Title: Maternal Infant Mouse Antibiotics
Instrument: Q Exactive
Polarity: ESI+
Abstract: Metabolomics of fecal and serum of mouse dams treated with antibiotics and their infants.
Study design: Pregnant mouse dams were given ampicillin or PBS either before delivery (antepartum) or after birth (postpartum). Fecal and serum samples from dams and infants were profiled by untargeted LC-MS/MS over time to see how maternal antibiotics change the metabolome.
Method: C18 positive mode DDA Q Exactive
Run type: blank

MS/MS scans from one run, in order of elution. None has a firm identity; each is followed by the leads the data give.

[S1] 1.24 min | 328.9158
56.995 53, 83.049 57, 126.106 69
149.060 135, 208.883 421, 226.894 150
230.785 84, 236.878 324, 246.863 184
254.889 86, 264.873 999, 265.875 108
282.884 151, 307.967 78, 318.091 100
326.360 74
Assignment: Reads as inorganic or metal-containing ion.

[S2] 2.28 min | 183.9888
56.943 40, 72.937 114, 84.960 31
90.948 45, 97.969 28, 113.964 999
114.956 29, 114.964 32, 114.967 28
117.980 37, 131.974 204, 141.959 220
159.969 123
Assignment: Reads as inorganic or metal-containing ion.

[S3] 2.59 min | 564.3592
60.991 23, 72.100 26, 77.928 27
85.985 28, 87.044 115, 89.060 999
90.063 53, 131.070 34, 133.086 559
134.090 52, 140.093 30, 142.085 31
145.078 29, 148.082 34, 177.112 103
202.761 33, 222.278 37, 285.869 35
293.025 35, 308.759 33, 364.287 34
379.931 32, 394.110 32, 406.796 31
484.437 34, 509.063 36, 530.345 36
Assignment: Likely dodecaethylene glycol, OCCOCCOCCOCCOCCOCCOCCOCCOCCOCCOCCOCCO (C24H50O13, [M+NH4]+). A better scan would help confirm this.
Candidates for C24H50O13 [M+NH4]+, with the chance of each: dodecaethylene glycol, OCCOCCOCCOCCOCCOCCOCCOCCOCCOCCOCCOCCO (77%) | other (23%)
Peak formulas, by exact mass: 87.044 C4H7O2+ | 89.060 C4H9O2+ | 133.086 C6H13O3+ | 177.112 C8H17O4+

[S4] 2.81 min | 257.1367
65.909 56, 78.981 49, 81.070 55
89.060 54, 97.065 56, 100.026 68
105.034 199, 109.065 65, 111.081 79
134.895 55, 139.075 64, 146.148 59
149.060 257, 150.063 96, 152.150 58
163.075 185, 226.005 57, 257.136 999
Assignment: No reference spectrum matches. No formula scored well. Fragments with one fitting formula: 111.081 C7H11O+, 109.065 C7H9O+, 97.065 C6H9O+, 89.060 C4H9O2+, 81.070 C6H9+. Often a marker: 89.060 (polyethylene glycol unit); isomers are possible.

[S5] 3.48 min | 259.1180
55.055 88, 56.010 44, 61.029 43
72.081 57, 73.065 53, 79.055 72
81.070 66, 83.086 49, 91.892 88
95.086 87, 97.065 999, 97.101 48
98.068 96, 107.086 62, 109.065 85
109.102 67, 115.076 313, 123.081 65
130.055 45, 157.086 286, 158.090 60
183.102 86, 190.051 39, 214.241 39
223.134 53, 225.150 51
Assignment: Ion C12H19O6+, likely [M+H]+ of C12H18O6; structure open.
Candidates for C12H18O6 [M+H]+, with the chance of each: 4-(3-oxobutanoyloxy)butyl 3-oxobutanoate, CC(=O)CC(=O)OCCCCOC(=O)CC(C)=O (15%) | other (85%)
Peak formulas, by exact mass: 55.055 C4H7+ | 61.029 C2H5O2+ | 73.065 C4H9O+ | 79.055 C6H7+ | 81.070 C6H9+ | 83.086 C6H11+ | 95.086 C7H11+ | 97.065 C6H9O+ | 97.101 C7H13+ | 107.086 C8H11+ | 109.065 C7H9O+ | 109.102 C8H13+ | 115.076 C6H11O2+ | 123.081 C8H11O+ | 157.086 C8H13O3+ | 183.102 C10H15O3+ loss of C2H4O3

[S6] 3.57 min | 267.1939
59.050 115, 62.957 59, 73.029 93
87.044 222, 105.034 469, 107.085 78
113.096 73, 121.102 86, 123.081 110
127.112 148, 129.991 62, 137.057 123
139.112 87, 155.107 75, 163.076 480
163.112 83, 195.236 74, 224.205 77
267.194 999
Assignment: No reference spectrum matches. No formula scored well. Fragments with one fitting formula: 163.112 C11H15O+, 155.107 C9H15O2+, 139.112 C9H15O+, 127.112 C8H15O+, 123.081 C8H11O+, 121.102 C9H13+, 113.096 C7H13O+, 107.085 C8H11+, 87.044 C4H7O2+, 73.029 C3H5O2+, 59.050 C3H7O+.

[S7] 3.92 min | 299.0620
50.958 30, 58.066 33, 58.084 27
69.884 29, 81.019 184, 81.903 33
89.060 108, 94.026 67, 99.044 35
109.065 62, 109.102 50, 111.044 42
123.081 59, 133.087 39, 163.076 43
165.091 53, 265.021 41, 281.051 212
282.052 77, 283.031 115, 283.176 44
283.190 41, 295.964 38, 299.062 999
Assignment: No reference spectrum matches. No formula scored well. Mass differences fit H2O to 281.051. Fragments with one fitting formula: 111.044 C6H7O2+, 99.044 C5H7O2+, 89.060 C4H9O2+, 58.066 C3H8N+. Often a marker: 89.060 (polyethylene glycol unit); isomers are possible.

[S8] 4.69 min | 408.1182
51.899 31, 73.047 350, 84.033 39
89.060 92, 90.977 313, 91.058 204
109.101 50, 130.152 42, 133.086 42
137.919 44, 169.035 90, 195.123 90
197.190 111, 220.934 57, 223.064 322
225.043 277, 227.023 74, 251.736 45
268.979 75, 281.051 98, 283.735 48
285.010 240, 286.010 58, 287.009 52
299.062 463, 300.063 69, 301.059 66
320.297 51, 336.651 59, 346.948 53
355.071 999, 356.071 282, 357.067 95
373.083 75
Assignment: Reads as siloxane background ion.

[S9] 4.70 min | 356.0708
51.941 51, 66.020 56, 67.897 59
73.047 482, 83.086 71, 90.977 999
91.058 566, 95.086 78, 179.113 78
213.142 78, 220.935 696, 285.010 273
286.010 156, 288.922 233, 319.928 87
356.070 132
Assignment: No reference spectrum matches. No formula scored well. Fragments with one fitting formula: 95.086 C7H11+, 83.086 C6H11+.

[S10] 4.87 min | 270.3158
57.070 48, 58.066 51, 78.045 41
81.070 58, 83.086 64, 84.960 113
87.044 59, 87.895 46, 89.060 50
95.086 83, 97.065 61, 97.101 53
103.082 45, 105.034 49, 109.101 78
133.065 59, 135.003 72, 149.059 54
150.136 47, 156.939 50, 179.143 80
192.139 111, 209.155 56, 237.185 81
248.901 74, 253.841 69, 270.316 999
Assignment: Best ion formula, uncertain: C18H40N+. May be an in-source fragment.

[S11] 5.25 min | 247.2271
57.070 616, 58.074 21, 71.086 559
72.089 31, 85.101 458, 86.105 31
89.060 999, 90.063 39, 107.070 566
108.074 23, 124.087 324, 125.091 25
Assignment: [M+H]+ of C14H30O3; a weak lead is 2-(2-decoxyethoxy)ethanol, CCCCCCCCCCOCCOCCO or something close to it.
Candidates for C14H30O3 [M+H]+, with the chance of each: 2-(2-decoxyethoxy)ethanol, CCCCCCCCCCOCCOCCO (55%) | 2-[2-(8-methylnonoxy)ethoxy]ethanol, CC(C)CCCCCCCOCCOCCO (7%) | 2-[2-(7-methylnonoxy)ethoxy]ethanol, CCC(C)CCCCCCOCCOCCO (6%) | other (32%)
Peak formulas, by exact mass: 57.070 C4H9+ | 71.086 C5H11+ | 85.101 C6H13+ | 107.070 C4H11O3+

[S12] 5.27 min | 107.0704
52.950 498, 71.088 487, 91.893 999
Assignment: Best ion formula, uncertain: C4H11O3+. Some main peaks are unassigned, so the spectrum may be mixed.

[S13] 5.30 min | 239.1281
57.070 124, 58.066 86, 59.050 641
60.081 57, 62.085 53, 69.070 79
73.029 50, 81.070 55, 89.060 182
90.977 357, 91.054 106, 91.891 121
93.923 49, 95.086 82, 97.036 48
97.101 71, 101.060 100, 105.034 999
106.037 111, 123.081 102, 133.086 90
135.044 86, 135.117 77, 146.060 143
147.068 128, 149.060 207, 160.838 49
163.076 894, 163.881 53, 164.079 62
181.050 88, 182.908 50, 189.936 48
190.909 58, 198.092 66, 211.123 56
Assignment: Ion C13H19O4+, likely [M+H]+ of C13H18O4; structure open.
Peak formulas, by exact mass: 57.070 C4H9+ | 59.050 C3H7O+ | 69.070 C5H9+ | 73.029 C3H5O2+ | 81.070 C6H9+ | 89.060 C4H9O2+ | 91.054 C7H7+ | 95.086 C7H11+ | 97.101 C7H13+ | 101.060 C5H9O2+ | 105.034 C7H5O+ | 123.081 C8H11O+ | 133.086 C6H13O3+ | 135.044 C8H7O2+ | 135.117 C10H15+ | 149.060 C9H9O2+ loss of C4H10O2 | 163.076 C10H11O2+ loss of C3H8O2 | 181.050 C9H9O4+ loss of C4H10

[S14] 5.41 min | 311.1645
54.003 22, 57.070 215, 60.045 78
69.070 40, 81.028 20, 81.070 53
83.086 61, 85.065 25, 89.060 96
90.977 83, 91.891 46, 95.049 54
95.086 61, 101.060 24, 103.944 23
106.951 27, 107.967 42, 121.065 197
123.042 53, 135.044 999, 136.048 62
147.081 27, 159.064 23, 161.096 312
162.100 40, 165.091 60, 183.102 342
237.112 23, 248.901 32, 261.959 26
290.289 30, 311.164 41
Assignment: Likely Avobenzone, COc1ccc(C(=O)CC(=O)c2ccc(C(C)(C)C)cc2)cc1 (C20H22O3, [M+H]+).
Candidates for C20H22O3 [M+H]+, with the chance of each: Avobenzone, COc1ccc(C(=O)CC(=O)c2ccc(C(C)(C)C)cc2)cc1 (77%) | 1,3-bis(4-methoxyphenyl)hexa-1,3-dien-1-ol, CCC=C(C=C(O)c1ccc(OC)cc1)c1ccc(OC)cc1 (4%) | other (19%)
Peak formulas, by exact mass: 57.070 C4H9+ | 69.070 C5H9+ | 81.070 C6H9+ | 83.086 C6H11+ | 95.049 C6H7O+ | 95.086 C7H11+ | 121.065 C8H9O+ | 135.044 C8H7O2+ methylenedioxybenzyl or methoxybenzoyl | 161.096 C11H13O+ | 165.091 C10H13O2+ | 183.102 C10H15O3+ | 311.164 precursor

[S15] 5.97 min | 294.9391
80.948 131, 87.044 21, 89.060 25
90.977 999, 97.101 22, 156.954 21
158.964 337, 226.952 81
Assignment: Reads as inorganic or metal-containing ion.

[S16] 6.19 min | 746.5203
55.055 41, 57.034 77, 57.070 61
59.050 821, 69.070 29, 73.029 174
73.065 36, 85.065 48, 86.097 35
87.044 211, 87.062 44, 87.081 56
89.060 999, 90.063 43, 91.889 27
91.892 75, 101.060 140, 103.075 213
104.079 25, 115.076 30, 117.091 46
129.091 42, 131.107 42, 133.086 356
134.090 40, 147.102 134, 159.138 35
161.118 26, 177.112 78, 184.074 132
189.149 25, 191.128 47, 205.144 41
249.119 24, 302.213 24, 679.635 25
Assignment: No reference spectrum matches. Candidate ion formulas, none certain: C43H72NO9+, score 0.60. The first would be C43H71NO9 as [M+H]+. Under C43H72NO9+: fragment formulas: 205.144 C10H21O4+, 191.128 C9H19O4+, 147.102 C7H15O3+, 131.107 C7H15O2+, 129.091 C7H13O2+, 117.091 C6H13O2+, 103.075 C5H11O2+, 101.060 C5H9O2+, 87.081 C5H11O+, 87.044 C4H7O2+, 85.065 C5H9O+, 73.029 C3H5O2+, 59.050 C3H7O+, 57.070 C4H9+, 57.034 C3H5O+, 55.055 C4H7+.
